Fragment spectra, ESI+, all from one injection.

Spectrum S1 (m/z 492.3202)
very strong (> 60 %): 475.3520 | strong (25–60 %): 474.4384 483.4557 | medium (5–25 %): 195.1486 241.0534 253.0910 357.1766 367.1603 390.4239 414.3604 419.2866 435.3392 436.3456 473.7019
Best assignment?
Best ion formula, uncertain: C28H47NO4P+. This ion alone may not settle the call. Some main peaks are unassigned, so the spectrum may be mixed. Retention time: 83.4 min.

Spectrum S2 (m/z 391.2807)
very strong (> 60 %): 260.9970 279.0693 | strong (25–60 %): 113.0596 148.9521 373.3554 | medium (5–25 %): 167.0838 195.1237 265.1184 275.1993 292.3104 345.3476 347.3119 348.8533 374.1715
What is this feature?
Best ion formula, uncertain: C24H39O4+. A better scan would help confirm this. Some main peaks are unassigned, so the spectrum may be mixed. Retention time: 82.3 min.

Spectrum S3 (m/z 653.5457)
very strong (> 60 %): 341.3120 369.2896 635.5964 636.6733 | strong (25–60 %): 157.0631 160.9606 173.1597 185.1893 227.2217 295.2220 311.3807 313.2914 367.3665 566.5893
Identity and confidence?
Best ion formula, uncertain: C43H73O4+. A better scan would help confirm this. Some main peaks are unassigned, so the spectrum may be mixed. Retention time: 86.4 min.

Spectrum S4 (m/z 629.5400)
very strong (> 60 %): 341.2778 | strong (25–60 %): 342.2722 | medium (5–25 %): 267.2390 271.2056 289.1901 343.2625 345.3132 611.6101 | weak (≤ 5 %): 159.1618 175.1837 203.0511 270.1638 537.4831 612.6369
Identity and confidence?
Best ion formula, uncertain: C41H71O4+. What was isolated is the M+2 isotope of that ion. Retention time: 77.4 min.

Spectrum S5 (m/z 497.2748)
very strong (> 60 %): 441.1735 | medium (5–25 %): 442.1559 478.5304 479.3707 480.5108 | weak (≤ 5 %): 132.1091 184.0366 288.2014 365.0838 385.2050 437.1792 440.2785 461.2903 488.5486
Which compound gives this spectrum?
Composition C28H43NaO4P+; not identified further. This ion alone may not settle the call. Some main peaks are unassigned, so the spectrum may be mixed. Retention time: 82.6 min.

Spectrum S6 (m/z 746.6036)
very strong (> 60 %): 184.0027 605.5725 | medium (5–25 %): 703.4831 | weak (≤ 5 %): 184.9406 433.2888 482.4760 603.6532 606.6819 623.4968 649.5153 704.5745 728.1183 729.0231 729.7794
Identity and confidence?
Tentative formulas, best first: C49H80NO4+ 0.41. Retention time: 77.3 min.

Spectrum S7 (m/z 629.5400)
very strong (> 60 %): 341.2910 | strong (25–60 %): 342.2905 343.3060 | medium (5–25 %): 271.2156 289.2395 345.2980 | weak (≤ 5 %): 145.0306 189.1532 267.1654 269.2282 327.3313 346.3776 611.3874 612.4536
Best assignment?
Tentative formulas, best first: C36H73N2O6+ 0.11. Retention time: 82.8 min.

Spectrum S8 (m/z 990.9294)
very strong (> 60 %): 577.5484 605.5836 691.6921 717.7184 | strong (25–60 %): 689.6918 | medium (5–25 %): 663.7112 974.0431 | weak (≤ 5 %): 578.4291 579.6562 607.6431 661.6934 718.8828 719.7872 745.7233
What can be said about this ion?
Best ion formula, uncertain: C63H124NO6+. Retention time: 75.0 min.
Peaks: 577.5484 C38H73O3+; 605.5836 C40H77O3+; 691.6921 C46H91O3+

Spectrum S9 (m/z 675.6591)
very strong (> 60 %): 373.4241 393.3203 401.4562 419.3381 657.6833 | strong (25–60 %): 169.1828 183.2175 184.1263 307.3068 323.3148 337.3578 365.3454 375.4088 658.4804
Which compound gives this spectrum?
Best ion formula, uncertain: C45H87O3+. A better scan would help confirm this. Some main peaks are unassigned, so the spectrum may be mixed. Retention time: 75.5 min.

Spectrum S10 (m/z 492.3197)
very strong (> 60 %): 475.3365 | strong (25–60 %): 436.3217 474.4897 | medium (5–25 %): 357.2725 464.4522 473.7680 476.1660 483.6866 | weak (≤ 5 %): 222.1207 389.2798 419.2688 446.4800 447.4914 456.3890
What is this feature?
Best ion formula, uncertain: C28H47NO4P+. This ion alone may not settle the call. Some main peaks are unassigned, so the spectrum may be mixed. Retention time: 81.8 min.

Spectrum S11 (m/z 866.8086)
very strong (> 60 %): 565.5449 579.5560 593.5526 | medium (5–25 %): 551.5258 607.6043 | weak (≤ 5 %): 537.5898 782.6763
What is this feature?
Best ion formula, uncertain: C54H108NO6+. Retention time: 72.3 min.

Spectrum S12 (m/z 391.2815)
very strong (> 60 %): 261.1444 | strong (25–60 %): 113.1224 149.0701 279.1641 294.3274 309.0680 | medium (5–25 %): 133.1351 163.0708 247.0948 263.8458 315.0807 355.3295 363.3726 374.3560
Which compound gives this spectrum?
Best ion formula, uncertain: C24H39O4+. Some main peaks are unassigned, so the spectrum may be mixed. Retention time: 89.0 min.

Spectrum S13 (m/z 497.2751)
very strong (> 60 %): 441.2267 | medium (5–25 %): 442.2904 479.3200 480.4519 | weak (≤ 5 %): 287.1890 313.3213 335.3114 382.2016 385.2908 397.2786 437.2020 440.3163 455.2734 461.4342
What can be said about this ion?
Best ion formula, uncertain: C28H43NaO4P+. This ion alone may not settle the call. Some main peaks are unassigned, so the spectrum may be mixed. Retention time: 83.7 min.

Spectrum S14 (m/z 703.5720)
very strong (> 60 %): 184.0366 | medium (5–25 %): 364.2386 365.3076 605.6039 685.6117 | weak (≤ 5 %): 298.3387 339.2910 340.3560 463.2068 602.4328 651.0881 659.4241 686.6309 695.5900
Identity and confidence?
Tentative formulas, best first: C39H80N2O6P+ 0.11. Retention time: 81.3 min.

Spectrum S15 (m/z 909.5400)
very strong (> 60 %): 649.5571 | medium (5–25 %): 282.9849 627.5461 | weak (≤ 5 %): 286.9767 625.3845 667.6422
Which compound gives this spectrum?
Probably PI 38:4, C47H83O13P, as [M+Na]+. This ion alone may not settle the call. Retention time: 78.4 min.
Peaks: 649.5571 C37H77O8+

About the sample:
Sample origin: Homo sapiens
Acquired on: LTQ Orbitrap Velos
Preparation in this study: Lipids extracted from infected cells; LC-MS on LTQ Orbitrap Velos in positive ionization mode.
Strain: 2B4
Material: cells
Method: lipidomics, positive ionization, LTQ Orbitrap Velos
Dose: MOI 5
Treatment: icSARS-CoV infection
Time: 0 h post-infection
Data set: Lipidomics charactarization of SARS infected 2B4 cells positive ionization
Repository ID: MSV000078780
